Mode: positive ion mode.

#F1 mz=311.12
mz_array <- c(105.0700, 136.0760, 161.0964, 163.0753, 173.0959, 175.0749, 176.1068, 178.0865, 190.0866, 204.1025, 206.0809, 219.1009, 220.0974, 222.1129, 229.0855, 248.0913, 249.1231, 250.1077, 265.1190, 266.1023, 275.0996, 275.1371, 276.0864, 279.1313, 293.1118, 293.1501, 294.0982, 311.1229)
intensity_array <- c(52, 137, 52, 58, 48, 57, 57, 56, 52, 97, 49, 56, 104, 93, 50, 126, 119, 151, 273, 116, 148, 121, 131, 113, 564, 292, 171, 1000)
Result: Fragments with one fitting formula: 136.0760 C8H10NO+, 105.0700 C8H9+. Possible markers: 136.0760 (tyrosine immonium). RT 2.2 min.

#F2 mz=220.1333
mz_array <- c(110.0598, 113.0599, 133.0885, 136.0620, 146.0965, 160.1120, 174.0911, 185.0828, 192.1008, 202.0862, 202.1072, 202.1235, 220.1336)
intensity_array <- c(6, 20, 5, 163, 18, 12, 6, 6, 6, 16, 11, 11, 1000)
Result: Fragments with one fitting formula: 160.1120 C11H14N+, 146.0965 C10H12N+, 113.0599 C6H9O2+. RT 2.2 min.

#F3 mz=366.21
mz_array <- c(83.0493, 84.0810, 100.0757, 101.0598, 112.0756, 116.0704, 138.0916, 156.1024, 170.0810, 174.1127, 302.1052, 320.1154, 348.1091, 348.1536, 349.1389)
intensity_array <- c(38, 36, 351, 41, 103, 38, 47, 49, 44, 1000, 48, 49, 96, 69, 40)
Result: Fragments with one fitting formula: 174.1127 C8H16NO3+, 100.0757 C5H10NO+. RT 2.2 min.

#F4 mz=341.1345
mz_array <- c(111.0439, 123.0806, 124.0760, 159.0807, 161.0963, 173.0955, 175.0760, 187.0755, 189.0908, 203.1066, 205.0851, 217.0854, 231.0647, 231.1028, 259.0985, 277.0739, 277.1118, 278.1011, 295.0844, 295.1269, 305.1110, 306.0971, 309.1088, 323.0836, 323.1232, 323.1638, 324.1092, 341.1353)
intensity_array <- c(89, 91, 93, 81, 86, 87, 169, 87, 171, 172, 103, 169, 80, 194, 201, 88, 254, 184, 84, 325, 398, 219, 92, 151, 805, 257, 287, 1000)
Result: Fragments with one fitting formula: 124.0760 C7H10NO+, 123.0806 C8H11O+. RT 2.2 min.

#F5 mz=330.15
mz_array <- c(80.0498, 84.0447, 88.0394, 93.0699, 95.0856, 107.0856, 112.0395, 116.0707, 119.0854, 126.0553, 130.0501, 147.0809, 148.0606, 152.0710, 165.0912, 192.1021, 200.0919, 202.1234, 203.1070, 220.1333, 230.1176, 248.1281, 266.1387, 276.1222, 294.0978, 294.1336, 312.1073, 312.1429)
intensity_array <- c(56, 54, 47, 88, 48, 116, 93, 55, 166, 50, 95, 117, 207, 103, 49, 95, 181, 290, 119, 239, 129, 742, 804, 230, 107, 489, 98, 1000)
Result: Fragments with one fitting formula: 152.0710 C8H10NO2+, 130.0501 C5H8NO3+, 119.0854 C9H11+, 116.0707 C5H10NO2+, 112.0395 C5H6NO2+, 107.0856 C8H11+, 93.0699 C7H9+, 84.0447 C4H6NO+, 80.0498 C5H6N+. RT 2.3 min.

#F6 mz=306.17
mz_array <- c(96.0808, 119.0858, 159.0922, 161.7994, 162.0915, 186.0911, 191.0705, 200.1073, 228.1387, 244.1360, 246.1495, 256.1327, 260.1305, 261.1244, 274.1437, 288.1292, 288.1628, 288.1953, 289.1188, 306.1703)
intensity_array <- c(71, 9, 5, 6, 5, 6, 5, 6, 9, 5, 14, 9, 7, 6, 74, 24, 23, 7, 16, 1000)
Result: Fragments with one fitting formula: 159.0922 C10H11N2+, 119.0858 C9H11+, 96.0808 C6H10N+. RT 2.3 min.

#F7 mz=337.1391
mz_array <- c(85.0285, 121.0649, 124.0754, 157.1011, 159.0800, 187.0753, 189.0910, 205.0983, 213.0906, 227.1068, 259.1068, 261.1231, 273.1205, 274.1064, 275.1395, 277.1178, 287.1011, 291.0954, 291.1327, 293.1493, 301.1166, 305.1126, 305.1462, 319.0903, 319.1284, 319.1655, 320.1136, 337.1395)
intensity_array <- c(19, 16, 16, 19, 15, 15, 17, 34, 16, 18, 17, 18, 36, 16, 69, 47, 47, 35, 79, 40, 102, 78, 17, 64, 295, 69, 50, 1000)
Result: Fragments with one fitting formula: 121.0649 C8H9O+, 85.0285 C4H5O2+. RT 2.3 min.

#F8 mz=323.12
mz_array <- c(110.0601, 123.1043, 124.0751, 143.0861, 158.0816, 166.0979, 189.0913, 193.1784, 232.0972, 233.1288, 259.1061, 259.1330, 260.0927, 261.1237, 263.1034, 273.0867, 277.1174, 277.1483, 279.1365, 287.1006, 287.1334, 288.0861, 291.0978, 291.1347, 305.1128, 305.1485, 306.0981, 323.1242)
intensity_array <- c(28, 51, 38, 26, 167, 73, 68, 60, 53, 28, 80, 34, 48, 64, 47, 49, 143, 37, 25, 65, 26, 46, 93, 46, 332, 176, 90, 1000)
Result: Fragments with one fitting formula: 158.0816 C7H12NO3+, 143.0861 C11H11+, 110.0601 C6H8NO+. RT 2.3 min.

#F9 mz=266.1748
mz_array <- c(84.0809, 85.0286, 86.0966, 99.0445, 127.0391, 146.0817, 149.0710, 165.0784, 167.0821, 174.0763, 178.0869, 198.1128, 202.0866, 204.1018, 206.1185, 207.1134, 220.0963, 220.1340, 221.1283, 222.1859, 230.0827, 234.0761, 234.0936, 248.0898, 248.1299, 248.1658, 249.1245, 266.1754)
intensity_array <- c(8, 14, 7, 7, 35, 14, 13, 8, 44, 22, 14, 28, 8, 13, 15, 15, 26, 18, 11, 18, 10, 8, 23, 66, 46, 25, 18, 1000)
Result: Fragments with one fitting formula: 146.0817 C6H12NO3+, 127.0391 C6H7O3+, 99.0445 C5H7O2+, 86.0966 C5H12N+, 85.0286 C4H5O2+, 84.0809 C5H10N+. RT 2.3 min.

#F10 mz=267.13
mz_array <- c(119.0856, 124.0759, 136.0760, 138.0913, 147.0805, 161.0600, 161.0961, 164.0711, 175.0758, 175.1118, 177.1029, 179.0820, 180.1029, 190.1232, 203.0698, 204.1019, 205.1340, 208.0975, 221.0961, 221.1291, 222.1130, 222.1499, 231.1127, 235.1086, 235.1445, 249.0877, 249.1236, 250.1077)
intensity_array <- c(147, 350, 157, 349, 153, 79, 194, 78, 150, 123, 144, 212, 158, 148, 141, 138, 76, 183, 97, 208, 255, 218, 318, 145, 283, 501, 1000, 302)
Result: Fragments with one fitting formula: 124.0759 C7H10NO+. RT 2.3 min.

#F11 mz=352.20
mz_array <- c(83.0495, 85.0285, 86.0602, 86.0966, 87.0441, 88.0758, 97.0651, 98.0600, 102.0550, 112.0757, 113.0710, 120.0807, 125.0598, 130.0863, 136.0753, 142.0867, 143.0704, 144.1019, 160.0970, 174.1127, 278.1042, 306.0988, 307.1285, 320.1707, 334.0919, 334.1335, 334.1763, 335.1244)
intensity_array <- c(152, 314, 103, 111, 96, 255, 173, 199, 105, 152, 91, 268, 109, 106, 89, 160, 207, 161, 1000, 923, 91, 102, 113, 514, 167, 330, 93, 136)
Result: Fragments with one fitting formula: 174.1127 C8H16NO3+, 160.0970 C7H14NO3+, 143.0704 C7H11O3+, 142.0867 C7H12NO2+, 130.0863 C6H12NO2+, 125.0598 C7H9O2+, 120.0807 C8H10N+, 113.0710 C5H9N2O+, 102.0550 C4H8NO2+, 97.0651 C6H9O+, 88.0758 C4H10NO+, 87.0441 C4H7O2+, 86.0966 C5H12N+, 86.0602 C4H8NO+, 85.0285 C4H5O2+, 83.0495 C5H7O+. Possible markers: 120.0807 (phenylalanine immonium). RT 2.4 min.

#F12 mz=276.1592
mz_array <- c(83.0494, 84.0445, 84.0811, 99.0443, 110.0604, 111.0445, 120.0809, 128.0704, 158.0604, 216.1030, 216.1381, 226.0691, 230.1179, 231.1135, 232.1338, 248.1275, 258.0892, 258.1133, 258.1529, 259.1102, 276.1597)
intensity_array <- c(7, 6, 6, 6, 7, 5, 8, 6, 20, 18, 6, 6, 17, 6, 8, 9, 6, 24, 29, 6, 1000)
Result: Fragments with one fitting formula: 120.0809 C8H10N+, 111.0445 C6H7O2+, 110.0604 C6H8NO+, 99.0443 C5H7O2+, 84.0811 C5H10N+, 84.0445 C4H6NO+, 83.0494 C5H7O+. Possible markers: 120.0809 (phenylalanine immonium), 84.0811 (lysine or pipecolate immonium), 84.0445 (glutamate or glutamine fragment). RT 2.4 min.

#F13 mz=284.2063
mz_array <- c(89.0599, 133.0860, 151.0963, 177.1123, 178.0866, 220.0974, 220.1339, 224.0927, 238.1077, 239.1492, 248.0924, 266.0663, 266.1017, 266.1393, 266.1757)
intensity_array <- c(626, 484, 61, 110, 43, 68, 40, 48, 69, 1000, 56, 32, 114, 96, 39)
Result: Unknown. RT 2.4 min.

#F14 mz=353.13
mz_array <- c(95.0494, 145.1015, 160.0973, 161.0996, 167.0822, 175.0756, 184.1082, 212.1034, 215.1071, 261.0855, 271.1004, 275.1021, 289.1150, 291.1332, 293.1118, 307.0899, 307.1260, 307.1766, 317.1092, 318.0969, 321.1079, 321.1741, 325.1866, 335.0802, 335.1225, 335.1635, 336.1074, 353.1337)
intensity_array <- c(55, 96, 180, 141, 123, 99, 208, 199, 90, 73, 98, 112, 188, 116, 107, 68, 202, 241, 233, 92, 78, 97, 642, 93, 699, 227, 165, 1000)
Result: Reads as calcium adduct ion (CaC16H26N2O2Cl+). This scan alone may not settle the call. (p = 0.69). RT 2.4 min.

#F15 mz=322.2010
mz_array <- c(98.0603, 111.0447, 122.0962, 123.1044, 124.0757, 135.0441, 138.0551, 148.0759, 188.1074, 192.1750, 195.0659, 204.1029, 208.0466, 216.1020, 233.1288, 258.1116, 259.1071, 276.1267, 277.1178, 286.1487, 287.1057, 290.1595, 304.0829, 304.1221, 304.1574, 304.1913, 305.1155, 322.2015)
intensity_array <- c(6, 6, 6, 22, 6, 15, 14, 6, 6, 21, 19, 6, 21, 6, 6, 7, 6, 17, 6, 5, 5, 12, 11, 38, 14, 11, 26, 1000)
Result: Fragments with one fitting formula: 138.0551 C7H8NO2+, 122.0962 C8H12N+, 111.0447 C6H7O2+, 98.0603 C5H8NO+. RT 2.4 min.

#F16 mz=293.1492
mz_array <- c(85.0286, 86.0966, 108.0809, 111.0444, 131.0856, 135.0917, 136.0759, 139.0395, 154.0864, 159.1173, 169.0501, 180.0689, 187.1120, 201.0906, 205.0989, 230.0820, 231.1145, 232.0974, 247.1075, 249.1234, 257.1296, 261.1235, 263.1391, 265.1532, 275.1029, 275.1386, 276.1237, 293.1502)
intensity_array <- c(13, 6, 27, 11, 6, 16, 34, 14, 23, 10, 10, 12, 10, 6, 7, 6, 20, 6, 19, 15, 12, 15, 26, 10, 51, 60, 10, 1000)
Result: Fragments with one fitting formula: 159.1173 C12H15+, 154.0864 C8H12NO2+, 139.0395 C7H7O3+, 136.0759 C8H10NO+, 135.0917 C8H11N2+, 131.0856 C10H11+, 111.0444 C6H7O2+, 108.0809 C7H10N+, 86.0966 C5H12N+, 85.0286 C4H5O2+. Possible markers: 136.0759 (tyrosine immonium). RT 2.4 min.

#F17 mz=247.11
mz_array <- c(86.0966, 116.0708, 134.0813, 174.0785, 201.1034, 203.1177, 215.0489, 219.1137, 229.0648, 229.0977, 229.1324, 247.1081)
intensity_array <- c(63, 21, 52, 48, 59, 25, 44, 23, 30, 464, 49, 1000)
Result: Fragments with one fitting formula: 134.0813 C5H12NO3+, 86.0966 C5H12N+. RT 2.4 min.

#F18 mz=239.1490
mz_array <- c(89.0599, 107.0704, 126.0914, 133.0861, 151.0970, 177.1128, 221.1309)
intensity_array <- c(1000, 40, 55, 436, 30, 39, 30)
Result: Fragments with one fitting formula: 133.0861 C6H13O3+, 126.0914 C7H12NO+, 89.0599 C4H9O2+. Possible markers: 133.0861 (polyethylene glycol unit), 89.0599 (polyethylene glycol unit). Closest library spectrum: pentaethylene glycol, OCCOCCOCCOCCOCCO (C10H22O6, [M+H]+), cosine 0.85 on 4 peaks; too weak to name it. RT 2.4 min.

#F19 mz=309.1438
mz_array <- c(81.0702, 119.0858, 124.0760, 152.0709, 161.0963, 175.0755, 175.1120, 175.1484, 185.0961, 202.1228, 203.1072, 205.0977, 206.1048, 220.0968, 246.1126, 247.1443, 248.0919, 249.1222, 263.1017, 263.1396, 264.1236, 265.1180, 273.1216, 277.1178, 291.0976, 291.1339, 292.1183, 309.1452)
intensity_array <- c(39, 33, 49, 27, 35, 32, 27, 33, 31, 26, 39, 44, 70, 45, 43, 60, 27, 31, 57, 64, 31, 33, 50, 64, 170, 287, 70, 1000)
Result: Fragments with one fitting formula: 152.0709 C8H10NO2+, 124.0760 C7H10NO+, 119.0858 C9H11+, 81.0702 C6H9+. RT 2.4 min.

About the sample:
Source given for the study: environmental samples
Acquired on: Q Exactive
Study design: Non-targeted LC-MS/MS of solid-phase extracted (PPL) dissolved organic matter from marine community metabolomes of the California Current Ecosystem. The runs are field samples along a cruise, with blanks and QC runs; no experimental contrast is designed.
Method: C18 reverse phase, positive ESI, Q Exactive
Latitude and longitude as deposited: 34.85 N, 121.43 W
Material: seawater dissolved organic matter
Extract: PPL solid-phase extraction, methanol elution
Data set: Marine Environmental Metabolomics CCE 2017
